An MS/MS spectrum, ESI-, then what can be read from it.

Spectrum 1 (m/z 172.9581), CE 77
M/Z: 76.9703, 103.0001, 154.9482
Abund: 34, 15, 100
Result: Tentative composition C2H5O5S2-. A better scan would help confirm this. Estimated probability 0.83. The spectrum may be mixed. RT = 1.9 min.
Peak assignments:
154.9482 = C2H3O4S2- (H2O lost)
76.9703 = CHO2S- (CH4O3S lost)

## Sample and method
Instrument: Thermo Orbitrap Exploris 240
Run type: blank
This injection: material: Bacterial cells
Study: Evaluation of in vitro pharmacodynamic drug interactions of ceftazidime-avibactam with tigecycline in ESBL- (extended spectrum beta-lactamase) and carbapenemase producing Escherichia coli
